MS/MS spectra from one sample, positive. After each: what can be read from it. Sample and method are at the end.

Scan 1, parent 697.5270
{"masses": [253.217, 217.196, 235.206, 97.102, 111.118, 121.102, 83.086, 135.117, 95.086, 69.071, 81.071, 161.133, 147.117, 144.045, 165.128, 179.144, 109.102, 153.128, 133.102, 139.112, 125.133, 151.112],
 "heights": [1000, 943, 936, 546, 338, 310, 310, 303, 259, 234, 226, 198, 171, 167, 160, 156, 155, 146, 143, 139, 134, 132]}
Tentative formulas, best first: C40H73O9+ (96% of fragment height). Top candidate: [M+H]+ of C40H72O9. Under C40H73O9+: assigned ions: 253.217 C16H29O2+, 235.206 C16H27O+, 217.196 C16H25+, 179.144 C12H19O+, 165.128 C11H17O+, 161.133 C12H17+, 153.128 C10H17O+, 151.112 C10H15O+, 147.117 C11H15+, 139.112 C9H15O+, 135.117 C10H15+, 133.102 C10H13+, 125.133 C9H17+, 121.102 C9H13+, 111.118 C8H15+, 109.102 C8H13+, 97.102 C7H13+, 95.086 C7H11+, 83.086 C6H11+, 81.071 C6H9+, 69.071 C5H9+. RT 15.0 min.

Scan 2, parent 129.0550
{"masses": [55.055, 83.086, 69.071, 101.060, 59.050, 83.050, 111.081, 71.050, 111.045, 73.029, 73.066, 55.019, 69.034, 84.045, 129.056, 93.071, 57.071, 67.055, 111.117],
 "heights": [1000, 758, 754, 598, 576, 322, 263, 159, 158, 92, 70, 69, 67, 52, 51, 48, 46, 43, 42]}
C6H9O3+; most likely C6H8O3 as [M+H]+. No structure assigned. Estimated probability 0.81. RT 15.0 min.
Peak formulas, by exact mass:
  m/z 55.019 C3H3O+ (C3H6O2 lost)
  m/z 55.055 C4H7+ (C2H2O3 lost)
  m/z 57.071 C4H9+ (C2O3 lost)
  m/z 59.050 C3H7O+ (C3H2O2 lost)
  m/z 67.055 C5H7+ (CH2O3 lost)
  m/z 69.034 C4H5O+ (C2H4O2 lost)
  m/z 71.050 C4H7O+ (C2H2O2 lost)
  m/z 73.029 C3H5O2+ (C3H4O lost)
  m/z 73.066 C4H9O+ (C2O2 lost)
  m/z 83.050 C5H7O+ (CH2O2 lost)
  m/z 101.060 C5H9O2+ (CO lost)
  m/z 111.045 C6H7O2+ (H2O lost)
  m/z 129.056 C6H9O3+ (precursor)

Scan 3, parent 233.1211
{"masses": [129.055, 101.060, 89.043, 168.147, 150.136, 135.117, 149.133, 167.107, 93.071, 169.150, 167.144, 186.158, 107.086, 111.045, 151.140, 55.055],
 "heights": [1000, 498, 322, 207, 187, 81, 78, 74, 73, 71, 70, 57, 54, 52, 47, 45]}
Tentative formulas, best first: C11H21O3S+ (76% of fragment height). Small ions: 101.060 C5H9O2+. RT 15.0 min.

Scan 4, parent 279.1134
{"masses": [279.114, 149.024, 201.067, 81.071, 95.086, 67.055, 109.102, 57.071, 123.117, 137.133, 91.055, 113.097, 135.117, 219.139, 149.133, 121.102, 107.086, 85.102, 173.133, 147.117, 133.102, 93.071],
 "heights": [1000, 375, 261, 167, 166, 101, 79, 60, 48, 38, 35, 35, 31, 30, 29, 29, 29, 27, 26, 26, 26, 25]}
Precursor loses C6H6 to 201.067. Small ions: 173.133 C13H17+, 149.133 C11H17+, 147.117 C11H15+, 137.133 C10H17+, 135.117 C10H15+, 133.102 C10H13+, 123.117 C9H15+, 121.102 C9H13+, 113.097 C7H13O+, 109.102 C8H13+, 107.086 C8H11+, 95.086 C7H11+, 93.071 C7H9+, 91.055 C7H7+, 85.102 C6H13+, 81.071 C6H9+, 67.055 C5H7+, 57.071 C4H9+. RT 15.0 min.

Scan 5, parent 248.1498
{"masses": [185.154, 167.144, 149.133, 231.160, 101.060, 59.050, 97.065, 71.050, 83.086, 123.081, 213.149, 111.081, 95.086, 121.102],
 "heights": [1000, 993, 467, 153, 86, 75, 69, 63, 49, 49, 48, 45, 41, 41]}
Ion formula C11H22NO5+; adduct and structure open. A better scan would help confirm this. RT 15.0 min.

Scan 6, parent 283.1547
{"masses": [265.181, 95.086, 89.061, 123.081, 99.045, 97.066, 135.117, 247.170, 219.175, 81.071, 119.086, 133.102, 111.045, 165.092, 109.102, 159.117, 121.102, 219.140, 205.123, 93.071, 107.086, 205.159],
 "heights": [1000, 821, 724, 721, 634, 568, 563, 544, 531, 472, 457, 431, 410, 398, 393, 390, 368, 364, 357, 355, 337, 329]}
C15H23O5+; most likely C15H22O5 as [M+H]+. No structure assigned. Estimated probability 0.93. RT 15.0 min.
Peak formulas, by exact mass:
  m/z 81.071 C6H9+
  m/z 89.061 C4H9O2+
  m/z 93.071 C7H9+
  m/z 95.086 C7H11+
  m/z 97.066 C6H9O+
  m/z 99.045 C5H7O2+
  m/z 107.086 C8H11+
  m/z 109.102 C8H13+
  m/z 111.045 C6H7O2+
  m/z 119.086 C9H11+
  m/z 121.102 C9H13+
  m/z 123.081 C8H11O+
  m/z 133.102 C10H13+
  m/z 135.117 C10H15+
  m/z 159.117 C12H15+
  m/z 165.092 C10H13O2+
  m/z 205.123 C13H17O2+ (C2H6O3 lost)
  m/z 205.159 C14H21O+ (CH2O4 lost)
  m/z 219.140 C14H19O2+ (CH2O2 + H2O lost)
Ranked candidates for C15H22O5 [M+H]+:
  artemisinin, CC1CCC2C(C)C(=O)OC3OC4(C)CCC1C32OO4 (0.07)
  CC(C=CC1(O)C2(C)COC1(C)CC(O)C2)=CC(=O)O (0.05)
  something else (0.88)

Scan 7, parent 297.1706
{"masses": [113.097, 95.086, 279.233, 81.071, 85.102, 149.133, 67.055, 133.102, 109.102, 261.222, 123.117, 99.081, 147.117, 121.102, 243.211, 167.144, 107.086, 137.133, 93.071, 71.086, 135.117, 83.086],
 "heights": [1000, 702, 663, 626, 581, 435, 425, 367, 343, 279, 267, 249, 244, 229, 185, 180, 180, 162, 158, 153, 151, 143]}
C16H25O5+; most likely C16H24O5 as [M+H]+. No structure assigned. A better scan would help confirm this. Estimated probability 0.92. RT 15.1 min.
Peak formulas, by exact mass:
  m/z 67.055 C5H7+
  m/z 71.086 C5H11+
  m/z 81.071 C6H9+
  m/z 83.086 C6H11+
  m/z 85.102 C6H13+
  m/z 93.071 C7H9+
  m/z 95.086 C7H11+
  m/z 99.081 C6H11O+
  m/z 107.086 C8H11+
  m/z 109.102 C8H13+
  m/z 113.097 C7H13O+
  m/z 121.102 C9H13+
  m/z 123.117 C9H15+
  m/z 133.102 C10H13+
  m/z 135.117 C10H15+
  m/z 137.133 C10H17+
  m/z 147.117 C11H15+
  m/z 149.133 C11H17+
  m/z 167.144 C11H19O+

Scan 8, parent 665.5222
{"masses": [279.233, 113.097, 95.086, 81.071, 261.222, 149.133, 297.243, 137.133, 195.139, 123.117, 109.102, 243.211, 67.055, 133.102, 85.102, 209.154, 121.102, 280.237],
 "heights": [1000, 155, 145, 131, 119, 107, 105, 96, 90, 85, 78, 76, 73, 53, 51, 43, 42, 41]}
Tentative composition C36H73O10+. Estimated probability 0.77. RT 15.1 min.
Peak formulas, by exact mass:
  m/z 67.055 C5H7+
  m/z 81.071 C6H9+
  m/z 85.102 C6H13+
  m/z 95.086 C7H11+
  m/z 109.102 C8H13+
  m/z 113.097 C7H13O+
  m/z 121.102 C9H13+
  m/z 123.117 C9H15+
  m/z 133.102 C10H13+
  m/z 137.133 C10H17+
  m/z 149.133 C11H17+
  m/z 195.139 C12H19O2+
  m/z 209.154 C13H21O2+
  m/z 243.211 C18H27+
  m/z 261.222 C18H29O+
  m/z 279.233 C18H31O2+
  m/z 297.243 C18H33O3+

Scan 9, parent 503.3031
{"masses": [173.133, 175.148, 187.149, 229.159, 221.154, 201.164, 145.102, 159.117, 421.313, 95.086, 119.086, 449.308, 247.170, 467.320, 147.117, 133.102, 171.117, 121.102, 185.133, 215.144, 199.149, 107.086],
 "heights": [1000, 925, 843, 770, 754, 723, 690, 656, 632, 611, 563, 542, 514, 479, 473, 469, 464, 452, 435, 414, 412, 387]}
Tentative formulas, best first: C29H43O7+ (91% of fragment height). Small ions: 173.133 C13H17+, 171.117 C13H15+, 159.117 C12H15+, 147.117 C11H15+, 145.102 C11H13+, 133.102 C10H13+, 121.102 C9H13+, 119.086 C9H11+, 107.086 C8H11+, 95.086 C7H11+. RT 15.1 min.

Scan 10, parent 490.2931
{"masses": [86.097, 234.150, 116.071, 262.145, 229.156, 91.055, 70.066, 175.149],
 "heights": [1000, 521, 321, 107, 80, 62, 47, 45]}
Tentative composition C26H40N3O6+. Likely class: Carboxylic acids and derivatives. Estimated probability 0.86. RT 15.1 min.
Peak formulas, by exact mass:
  m/z 70.066 C4H8N+
  m/z 86.097 C5H12N+
  m/z 91.055 C7H7+
  m/z 116.071 C5H10NO2+
  m/z 175.149 C13H19+
  m/z 229.156 C11H21N2O3+
  m/z 234.150 C14H20NO2+
  m/z 262.145 C15H20NO3+

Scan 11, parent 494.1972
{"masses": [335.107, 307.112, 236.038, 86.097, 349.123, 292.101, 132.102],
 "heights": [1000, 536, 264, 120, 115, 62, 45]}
Tentative formulas, best first: C17H33N3NaO12+ (100% of fragment height). Small ions: 86.097 C5H12N+. RT 15.3 min.

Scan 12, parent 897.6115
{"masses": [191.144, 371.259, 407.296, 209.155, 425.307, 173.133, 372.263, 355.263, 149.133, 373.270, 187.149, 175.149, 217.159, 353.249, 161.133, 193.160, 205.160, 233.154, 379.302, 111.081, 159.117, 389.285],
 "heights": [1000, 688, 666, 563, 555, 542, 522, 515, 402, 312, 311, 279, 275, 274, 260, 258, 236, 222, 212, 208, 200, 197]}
Small ions: 173.133 C13H17+, 161.133 C12H17+, 159.117 C12H15+, 149.133 C11H17+, 111.081 C7H11O+. RT 15.3 min.

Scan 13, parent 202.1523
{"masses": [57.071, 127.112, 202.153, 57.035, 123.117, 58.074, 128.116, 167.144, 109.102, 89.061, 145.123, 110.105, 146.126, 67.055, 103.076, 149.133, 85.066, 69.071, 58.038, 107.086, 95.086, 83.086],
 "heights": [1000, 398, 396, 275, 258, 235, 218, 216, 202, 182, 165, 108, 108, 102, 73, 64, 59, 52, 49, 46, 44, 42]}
Tentative composition C11H21O3+. What was isolated is the M+1 isotope of that ion. Estimated probability 0.62. RT 15.3 min.

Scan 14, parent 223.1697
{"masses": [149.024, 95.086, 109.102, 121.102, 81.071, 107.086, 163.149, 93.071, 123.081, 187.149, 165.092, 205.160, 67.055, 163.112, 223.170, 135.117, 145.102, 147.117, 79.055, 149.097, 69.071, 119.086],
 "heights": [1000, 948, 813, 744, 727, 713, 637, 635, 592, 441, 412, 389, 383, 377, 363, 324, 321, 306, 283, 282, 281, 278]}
Ion formula C14H23O2+; adduct and structure open. Estimated probability 1.00. RT 15.3 min.
Peak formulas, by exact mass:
  m/z 67.055 C5H7+
  m/z 69.071 C5H9+
  m/z 79.055 C6H7+
  m/z 81.071 C6H9+
  m/z 93.071 C7H9+
  m/z 95.086 C7H11+
  m/z 107.086 C8H11+
  m/z 109.102 C8H13+
  m/z 119.086 C9H11+
  m/z 121.102 C9H13+
  m/z 123.081 C8H11O+
  m/z 135.117 C10H15+ (C4H8O2 lost)
  m/z 145.102 C11H13+ (C3H10O2 lost)
  m/z 147.117 C11H15+ (C3H8O2 lost)
  m/z 149.097 C10H13O+ (C4H10O lost)
  m/z 163.112 C11H15O+ (C3H8O lost)
  m/z 163.149 C12H19+ (C2H4O2 lost)
  m/z 165.092 C10H13O2+ (C4H10 lost)
  m/z 187.149 C14H19+ (2 H2O lost)
  m/z 205.160 C14H21O+ (H2O lost)
  m/z 223.170 C14H23O2+ (precursor)

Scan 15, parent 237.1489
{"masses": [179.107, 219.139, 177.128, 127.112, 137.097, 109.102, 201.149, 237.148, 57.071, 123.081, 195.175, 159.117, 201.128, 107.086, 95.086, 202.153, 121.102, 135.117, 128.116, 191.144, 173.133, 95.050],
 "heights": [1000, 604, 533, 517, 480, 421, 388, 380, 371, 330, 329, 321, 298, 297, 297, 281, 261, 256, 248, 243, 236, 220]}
Ion formula C14H21O3+; adduct and structure open. A better scan would help confirm this. Estimated probability 0.98. RT 15.3 min.
Peak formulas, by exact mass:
  m/z 57.071 C4H9+
  m/z 95.050 C6H7O+
  m/z 95.086 C7H11+
  m/z 107.086 C8H11+
  m/z 109.102 C8H13+
  m/z 121.102 C9H13+
  m/z 123.081 C8H11O+
  m/z 127.112 C8H15O+
  m/z 135.117 C10H15+
  m/z 137.097 C9H13O+
  m/z 159.117 C12H15+ (C2H6O3 lost)
  m/z 173.133 C13H17+ (CH2O2 + H2O lost)
  m/z 177.128 C12H17O+ (C2H4O2 lost)
  m/z 179.107 C11H15O2+ (C3H6O lost)
  m/z 191.144 C13H19O+ (CH2O2 lost)
  m/z 201.128 C14H17O+ (2 H2O lost)
  m/z 219.139 C14H19O2+ (H2O lost)
  m/z 237.148 C14H21O3+ (precursor)

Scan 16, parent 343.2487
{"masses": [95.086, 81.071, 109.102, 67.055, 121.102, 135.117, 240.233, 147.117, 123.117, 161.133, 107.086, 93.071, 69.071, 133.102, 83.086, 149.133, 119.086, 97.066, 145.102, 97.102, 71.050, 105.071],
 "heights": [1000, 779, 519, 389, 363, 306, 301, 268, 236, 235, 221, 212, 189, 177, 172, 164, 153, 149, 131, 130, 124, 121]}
C19H35O5+; most likely C19H34O5 as [M+H]+. No structure assigned. Estimated probability 0.85. RT 15.4 min.
Peak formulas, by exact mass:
  m/z 67.055 C5H7+
  m/z 69.071 C5H9+
  m/z 71.050 C4H7O+
  m/z 81.071 C6H9+
  m/z 83.086 C6H11+
  m/z 93.071 C7H9+
  m/z 95.086 C7H11+
  m/z 97.066 C6H9O+
  m/z 97.102 C7H13+
  m/z 105.071 C8H9+
  m/z 107.086 C8H11+
  m/z 109.102 C8H13+
  m/z 119.086 C9H11+
  m/z 121.102 C9H13+
  m/z 123.117 C9H15+
  m/z 133.102 C10H13+
  m/z 135.117 C10H15+
  m/z 145.102 C11H13+
  m/z 147.117 C11H15+
  m/z 149.133 C11H17+
  m/z 161.133 C12H17+

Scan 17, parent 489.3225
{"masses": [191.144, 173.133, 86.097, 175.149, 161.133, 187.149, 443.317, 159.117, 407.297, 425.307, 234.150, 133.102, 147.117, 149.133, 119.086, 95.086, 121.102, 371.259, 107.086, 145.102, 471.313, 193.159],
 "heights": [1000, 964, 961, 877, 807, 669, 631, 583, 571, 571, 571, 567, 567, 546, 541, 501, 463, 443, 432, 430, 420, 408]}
Precursor loses H2O to 471.313, CH2O2 to 443.317, CH2O2 + H2O to 425.307. Small ions: 173.133 C13H17+, 161.133 C12H17+, 159.117 C12H15+, 149.133 C11H17+, 147.117 C11H15+, 145.102 C11H13+, 133.102 C10H13+, 121.102 C9H13+, 119.086 C9H11+, 107.086 C8H11+, 95.086 C7H11+, 86.097 C5H12N+. Commonly read as 86.097 (leucine or isoleucine immonium), though other structures fit. RT 15.4 min.

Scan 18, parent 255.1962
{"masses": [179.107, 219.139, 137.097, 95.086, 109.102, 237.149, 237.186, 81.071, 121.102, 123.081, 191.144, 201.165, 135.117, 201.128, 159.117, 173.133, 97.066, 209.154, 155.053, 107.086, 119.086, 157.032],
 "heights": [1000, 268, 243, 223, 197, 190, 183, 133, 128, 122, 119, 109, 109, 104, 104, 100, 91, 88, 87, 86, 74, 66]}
C15H27O3+; most likely C15H26O3 as [M+H]+. No structure assigned. Estimated probability 0.83. RT 15.4 min.
Peak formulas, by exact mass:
  m/z 81.071 C6H9+
  m/z 95.086 C7H11+
  m/z 97.066 C6H9O+
  m/z 107.086 C8H11+
  m/z 109.102 C8H13+
  m/z 119.086 C9H11+
  m/z 121.102 C9H13+
  m/z 123.081 C8H11O+
  m/z 135.117 C10H15+
  m/z 137.097 C9H13O+
  m/z 159.117 C12H15+ (C3H12O3 lost)
  m/z 173.133 C13H17+ (C2H10O3 lost)
  m/z 191.144 C13H19O+ (C2H8O2 lost)
  m/z 201.165 C15H21+ (3 H2O lost)
  m/z 209.154 C13H21O2+ (C2H6O lost)
  m/z 237.186 C15H25O2+ (H2O lost)

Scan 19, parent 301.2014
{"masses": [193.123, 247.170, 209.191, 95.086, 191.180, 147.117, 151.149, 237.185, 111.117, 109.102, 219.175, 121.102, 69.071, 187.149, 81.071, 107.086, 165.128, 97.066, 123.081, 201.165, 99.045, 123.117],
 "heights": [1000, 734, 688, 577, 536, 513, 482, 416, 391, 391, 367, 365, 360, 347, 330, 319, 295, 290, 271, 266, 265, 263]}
C16H29O5+; most likely C16H28O5 as [M+H]+. No structure assigned. Estimated probability 0.75. RT 15.4 min.
Peak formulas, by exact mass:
  m/z 69.071 C5H9+
  m/z 81.071 C6H9+
  m/z 95.086 C7H11+
  m/z 97.066 C6H9O+
  m/z 99.045 C5H7O2+
  m/z 107.086 C8H11+
  m/z 109.102 C8H13+
  m/z 111.117 C8H15+
  m/z 121.102 C9H13+
  m/z 123.081 C8H11O+
  m/z 123.117 C9H15+
  m/z 147.117 C11H15+
  m/z 151.149 C11H19+
  m/z 165.128 C11H17O+
  m/z 187.149 C14H19+
  m/z 191.180 C14H23+
  m/z 201.165 C15H21+
  m/z 209.191 C14H25O+ (C2H4O4 lost)
  m/z 219.175 C15H23O+ (CH6O4 lost)
  m/z 237.185 C15H25O2+ (CH2O2 + H2O lost)
  m/z 247.170 C16H23O2+ (3 H2O lost)

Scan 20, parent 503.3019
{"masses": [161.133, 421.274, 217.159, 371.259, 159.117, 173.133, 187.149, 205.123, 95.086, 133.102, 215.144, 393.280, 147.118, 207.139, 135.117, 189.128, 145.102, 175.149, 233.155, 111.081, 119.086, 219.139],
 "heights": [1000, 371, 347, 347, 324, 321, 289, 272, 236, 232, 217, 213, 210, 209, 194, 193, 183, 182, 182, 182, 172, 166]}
C29H43O7+; most likely C29H42O7 as [M+H]+. No structure assigned. Estimated probability 0.85. RT 15.5 min.
Peak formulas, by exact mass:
  m/z 95.086 C7H11+
  m/z 111.081 C7H11O+
  m/z 119.086 C9H11+
  m/z 133.102 C10H13+
  m/z 135.117 C10H15+
  m/z 145.102 C11H13+
  m/z 147.118 C11H15+
  m/z 159.117 C12H15+
  m/z 161.133 C12H17+
  m/z 173.133 C13H17+
  m/z 175.149 C13H19+
  m/z 187.149 C14H19+
  m/z 189.128 C13H17O+
  m/z 205.123 C13H17O2+
  m/z 207.139 C13H19O2+
  m/z 215.144 C15H19O+
  m/z 217.159 C15H21O+
  m/z 219.139 C14H19O2+
  m/z 233.155 C15H21O2+
  m/z 371.259 C24H35O3+
  m/z 393.280 C27H37O2+

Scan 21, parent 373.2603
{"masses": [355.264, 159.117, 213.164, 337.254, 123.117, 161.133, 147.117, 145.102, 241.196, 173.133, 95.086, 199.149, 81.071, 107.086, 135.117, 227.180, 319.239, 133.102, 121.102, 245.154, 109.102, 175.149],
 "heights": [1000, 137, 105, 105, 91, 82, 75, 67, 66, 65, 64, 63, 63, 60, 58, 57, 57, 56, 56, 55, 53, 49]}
Ion formula C20H37O6+; adduct and structure open. Another ion of the same compound would help confirm this. Much of the strong signal is not assigned to this ion. RT 15.5 min.

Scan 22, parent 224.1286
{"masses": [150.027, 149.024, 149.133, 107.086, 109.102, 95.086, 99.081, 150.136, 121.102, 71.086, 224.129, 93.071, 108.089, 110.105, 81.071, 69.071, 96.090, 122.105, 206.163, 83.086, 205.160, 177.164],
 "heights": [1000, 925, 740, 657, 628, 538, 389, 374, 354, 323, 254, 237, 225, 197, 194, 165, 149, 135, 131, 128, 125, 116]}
Tentative composition C12H18NO3+. Estimated probability 0.81. RT 15.6 min.
Peak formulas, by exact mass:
  m/z 69.071 C5H9+
  m/z 71.086 C5H11+
  m/z 81.071 C6H9+
  m/z 83.086 C6H11+
  m/z 93.071 C7H9+
  m/z 95.086 C7H11+
  m/z 99.081 C6H11O+
  m/z 107.086 C8H11+
  m/z 109.102 C8H13+
  m/z 121.102 C9H13+
  m/z 149.133 C11H17+ (CHNO3 lost)
  m/z 224.129 C12H18NO3+ (precursor)

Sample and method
Sample origin: Mus musculus
Acquired on: Q-Exactive
Study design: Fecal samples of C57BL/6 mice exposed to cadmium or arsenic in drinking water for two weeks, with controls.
This injection: time: 2 weeks exposure; strain: C57BL/6; method: nanoLC Q-Exactive positive DDA; material: feces; medium: drinking water
Study: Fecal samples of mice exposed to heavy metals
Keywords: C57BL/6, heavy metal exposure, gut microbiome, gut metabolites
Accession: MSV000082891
